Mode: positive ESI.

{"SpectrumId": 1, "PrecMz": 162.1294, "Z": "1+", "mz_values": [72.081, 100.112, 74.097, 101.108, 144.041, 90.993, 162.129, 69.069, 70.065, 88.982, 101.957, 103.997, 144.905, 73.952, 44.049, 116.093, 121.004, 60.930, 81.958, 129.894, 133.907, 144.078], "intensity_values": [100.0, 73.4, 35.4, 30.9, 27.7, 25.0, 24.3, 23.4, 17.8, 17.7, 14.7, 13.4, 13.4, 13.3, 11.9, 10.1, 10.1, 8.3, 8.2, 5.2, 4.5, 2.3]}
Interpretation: By mass alone: 100.112 C6H14N+, 72.081 C4H10N+, 70.065 C4H8N+, 44.049 C2H6N+. Possible markers: 70.065 (proline immonium).

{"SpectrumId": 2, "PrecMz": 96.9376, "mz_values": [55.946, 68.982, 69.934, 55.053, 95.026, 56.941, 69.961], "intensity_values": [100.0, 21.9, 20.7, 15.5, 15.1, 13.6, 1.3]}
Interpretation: Likely inorganic or metal-containing ion.

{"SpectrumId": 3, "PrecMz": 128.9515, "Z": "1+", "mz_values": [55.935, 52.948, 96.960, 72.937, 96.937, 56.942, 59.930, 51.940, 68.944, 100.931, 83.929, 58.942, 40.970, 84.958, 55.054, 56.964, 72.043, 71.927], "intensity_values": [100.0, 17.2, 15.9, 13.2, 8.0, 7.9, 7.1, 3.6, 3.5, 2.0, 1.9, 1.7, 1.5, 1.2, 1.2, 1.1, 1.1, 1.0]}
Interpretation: Likely inorganic or metal-containing ion.

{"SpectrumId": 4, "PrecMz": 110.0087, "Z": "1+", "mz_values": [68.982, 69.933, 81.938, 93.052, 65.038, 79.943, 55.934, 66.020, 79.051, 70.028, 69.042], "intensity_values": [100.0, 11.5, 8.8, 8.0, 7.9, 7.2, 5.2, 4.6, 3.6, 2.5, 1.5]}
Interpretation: Likely inorganic or metal-containing ion.

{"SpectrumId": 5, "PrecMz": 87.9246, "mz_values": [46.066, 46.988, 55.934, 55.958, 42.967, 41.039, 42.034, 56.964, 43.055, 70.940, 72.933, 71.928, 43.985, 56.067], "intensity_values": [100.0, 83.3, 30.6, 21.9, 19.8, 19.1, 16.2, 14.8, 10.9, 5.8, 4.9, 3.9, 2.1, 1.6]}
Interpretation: No annotation.

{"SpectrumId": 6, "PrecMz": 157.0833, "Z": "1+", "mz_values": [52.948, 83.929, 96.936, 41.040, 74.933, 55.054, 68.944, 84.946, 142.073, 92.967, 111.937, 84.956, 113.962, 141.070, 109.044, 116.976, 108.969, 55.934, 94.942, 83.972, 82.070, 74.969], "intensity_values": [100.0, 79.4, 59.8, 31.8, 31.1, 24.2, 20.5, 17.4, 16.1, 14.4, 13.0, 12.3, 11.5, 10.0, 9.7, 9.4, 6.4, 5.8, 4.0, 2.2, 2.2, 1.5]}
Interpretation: Unknown.

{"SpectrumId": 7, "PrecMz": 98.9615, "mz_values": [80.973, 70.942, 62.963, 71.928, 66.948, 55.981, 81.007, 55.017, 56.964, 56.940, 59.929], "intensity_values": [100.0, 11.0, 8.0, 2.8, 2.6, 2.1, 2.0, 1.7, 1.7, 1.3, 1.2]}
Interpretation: Likely inorganic or metal-containing ion.

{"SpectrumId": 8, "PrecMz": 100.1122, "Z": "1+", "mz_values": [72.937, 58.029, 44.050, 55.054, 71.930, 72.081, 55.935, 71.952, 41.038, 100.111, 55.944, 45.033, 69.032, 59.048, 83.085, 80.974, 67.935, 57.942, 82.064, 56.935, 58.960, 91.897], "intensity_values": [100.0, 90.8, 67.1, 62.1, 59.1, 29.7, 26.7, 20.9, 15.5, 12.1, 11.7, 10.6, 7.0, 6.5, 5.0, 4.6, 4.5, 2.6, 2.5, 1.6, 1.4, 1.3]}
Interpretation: Losses from the precursor: C2H4 to 72.081, C2H7N to 55.054, C4H8 to 44.050, C3H9N to 41.038. Assigned ions: 72.081 C4H10N+, 55.054 C4H7+, 44.050 C2H6N+. C6H14N+; most likely C6H13N as [M+H]+. No structure assigned. Much of the strong signal is not assigned to this ion.

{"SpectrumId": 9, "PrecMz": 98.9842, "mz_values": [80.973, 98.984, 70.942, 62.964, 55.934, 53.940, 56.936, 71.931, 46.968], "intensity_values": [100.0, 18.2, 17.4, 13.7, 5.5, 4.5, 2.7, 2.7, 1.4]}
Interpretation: Likely inorganic or metal-containing ion.

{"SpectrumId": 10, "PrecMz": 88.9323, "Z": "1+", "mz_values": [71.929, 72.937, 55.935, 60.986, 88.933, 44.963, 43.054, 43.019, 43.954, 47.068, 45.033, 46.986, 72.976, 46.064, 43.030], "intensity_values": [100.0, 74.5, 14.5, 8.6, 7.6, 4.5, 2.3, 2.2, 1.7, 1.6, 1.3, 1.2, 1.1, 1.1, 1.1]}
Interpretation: Likely inorganic or metal-containing ion.

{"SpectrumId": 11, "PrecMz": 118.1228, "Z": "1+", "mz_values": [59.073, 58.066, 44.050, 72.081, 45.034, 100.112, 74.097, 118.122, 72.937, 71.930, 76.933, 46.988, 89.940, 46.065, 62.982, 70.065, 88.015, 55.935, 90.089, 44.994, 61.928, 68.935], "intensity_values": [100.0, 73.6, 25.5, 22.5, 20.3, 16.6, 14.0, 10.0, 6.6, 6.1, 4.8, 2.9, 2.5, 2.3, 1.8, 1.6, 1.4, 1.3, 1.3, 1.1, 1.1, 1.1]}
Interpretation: Losses from the precursor: H2O to 100.112, C2H6O to 72.081. Fragments: 100.112 C6H14N+, 72.081 C4H10N+, 58.066 C3H8N+, 44.050 C2H6N+. Likely N,N-Diethylethanolamine, CCN(CC)CCO (C6H15NO, [M+H]+). Class: Organonitrogen compounds.
Candidates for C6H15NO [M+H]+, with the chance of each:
  N,N-Diethylethanolamine, CCN(CC)CCO, p=0.80
  other, p=0.20

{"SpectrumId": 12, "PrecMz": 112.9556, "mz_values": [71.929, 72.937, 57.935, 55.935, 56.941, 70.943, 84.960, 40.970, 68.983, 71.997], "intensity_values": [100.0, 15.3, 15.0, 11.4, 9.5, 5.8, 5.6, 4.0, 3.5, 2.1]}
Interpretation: Likely inorganic or metal-containing ion.

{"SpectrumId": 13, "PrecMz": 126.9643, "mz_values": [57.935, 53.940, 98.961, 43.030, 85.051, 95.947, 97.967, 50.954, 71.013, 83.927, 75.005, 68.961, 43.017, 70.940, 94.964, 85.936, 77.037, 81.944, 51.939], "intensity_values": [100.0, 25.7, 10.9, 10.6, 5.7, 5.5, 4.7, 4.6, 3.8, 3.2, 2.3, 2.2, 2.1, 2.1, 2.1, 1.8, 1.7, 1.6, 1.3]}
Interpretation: Likely inorganic or metal-containing ion.

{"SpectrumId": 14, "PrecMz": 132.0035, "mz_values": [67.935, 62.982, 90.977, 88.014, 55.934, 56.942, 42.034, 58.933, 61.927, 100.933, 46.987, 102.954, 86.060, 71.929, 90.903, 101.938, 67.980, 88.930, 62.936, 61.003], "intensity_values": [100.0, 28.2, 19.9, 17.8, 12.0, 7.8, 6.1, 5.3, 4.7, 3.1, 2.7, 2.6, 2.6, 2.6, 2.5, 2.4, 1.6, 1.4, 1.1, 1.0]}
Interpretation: Likely inorganic or metal-containing ion.

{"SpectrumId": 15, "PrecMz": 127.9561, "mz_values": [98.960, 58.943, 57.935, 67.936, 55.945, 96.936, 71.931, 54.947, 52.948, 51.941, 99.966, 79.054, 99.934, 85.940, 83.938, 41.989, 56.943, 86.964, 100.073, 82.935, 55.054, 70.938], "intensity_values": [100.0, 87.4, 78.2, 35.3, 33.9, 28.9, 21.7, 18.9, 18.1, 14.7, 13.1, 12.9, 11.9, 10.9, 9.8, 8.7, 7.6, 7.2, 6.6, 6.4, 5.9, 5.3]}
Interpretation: Likely inorganic or metal-containing ion.

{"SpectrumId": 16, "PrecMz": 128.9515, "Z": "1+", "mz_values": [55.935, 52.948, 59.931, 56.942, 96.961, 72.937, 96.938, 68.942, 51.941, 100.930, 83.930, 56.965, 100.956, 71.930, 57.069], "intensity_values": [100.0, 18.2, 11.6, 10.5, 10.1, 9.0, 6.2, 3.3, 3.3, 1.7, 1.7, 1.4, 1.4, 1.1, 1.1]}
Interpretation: Likely inorganic or metal-containing ion.

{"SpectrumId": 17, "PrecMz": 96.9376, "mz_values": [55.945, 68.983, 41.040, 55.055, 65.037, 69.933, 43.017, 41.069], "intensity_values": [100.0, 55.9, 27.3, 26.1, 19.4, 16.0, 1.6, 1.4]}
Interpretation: Likely inorganic or metal-containing ion.

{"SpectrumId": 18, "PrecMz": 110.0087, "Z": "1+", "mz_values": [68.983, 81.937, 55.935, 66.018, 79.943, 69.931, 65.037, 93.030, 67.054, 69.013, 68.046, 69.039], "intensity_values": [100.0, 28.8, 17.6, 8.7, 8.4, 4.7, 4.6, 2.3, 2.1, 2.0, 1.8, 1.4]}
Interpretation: Likely inorganic or metal-containing ion.

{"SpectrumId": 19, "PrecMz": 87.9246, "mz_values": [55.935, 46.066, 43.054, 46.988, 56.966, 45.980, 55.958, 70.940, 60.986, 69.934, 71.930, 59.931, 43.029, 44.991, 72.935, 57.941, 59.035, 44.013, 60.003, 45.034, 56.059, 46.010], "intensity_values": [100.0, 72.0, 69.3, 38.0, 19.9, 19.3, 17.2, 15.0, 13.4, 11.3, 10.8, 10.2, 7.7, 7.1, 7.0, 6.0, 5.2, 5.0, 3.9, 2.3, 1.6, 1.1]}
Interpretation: Losses from the precursor: CO to 59.931.

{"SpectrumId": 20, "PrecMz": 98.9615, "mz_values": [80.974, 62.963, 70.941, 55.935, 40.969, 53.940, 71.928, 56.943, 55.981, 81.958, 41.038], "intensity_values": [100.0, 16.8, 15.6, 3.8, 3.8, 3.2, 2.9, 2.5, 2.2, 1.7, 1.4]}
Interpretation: Likely inorganic or metal-containing ion.

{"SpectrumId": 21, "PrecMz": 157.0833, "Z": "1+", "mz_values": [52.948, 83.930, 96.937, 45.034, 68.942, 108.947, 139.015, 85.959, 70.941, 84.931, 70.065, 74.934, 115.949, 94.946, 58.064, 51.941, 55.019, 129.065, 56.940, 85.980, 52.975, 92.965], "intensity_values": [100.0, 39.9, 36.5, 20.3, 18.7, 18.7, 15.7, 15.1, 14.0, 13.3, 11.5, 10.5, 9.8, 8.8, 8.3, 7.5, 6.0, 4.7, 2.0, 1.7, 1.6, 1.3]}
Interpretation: By mass alone: 45.034 C2H5O+.

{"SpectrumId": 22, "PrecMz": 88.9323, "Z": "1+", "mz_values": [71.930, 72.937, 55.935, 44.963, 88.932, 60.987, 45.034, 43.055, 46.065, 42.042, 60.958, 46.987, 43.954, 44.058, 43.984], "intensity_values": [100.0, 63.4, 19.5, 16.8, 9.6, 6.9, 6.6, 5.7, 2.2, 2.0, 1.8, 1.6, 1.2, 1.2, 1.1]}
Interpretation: Likely inorganic or metal-containing ion.

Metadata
Organism: Homo sapiens
Acquired on: 6545 Q-TOF LC/MS
Study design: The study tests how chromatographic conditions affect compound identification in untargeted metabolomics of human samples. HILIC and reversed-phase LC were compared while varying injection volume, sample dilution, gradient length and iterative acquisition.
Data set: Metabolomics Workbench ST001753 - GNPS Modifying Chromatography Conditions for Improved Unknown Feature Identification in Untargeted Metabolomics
Keywords: GNPS
Accession: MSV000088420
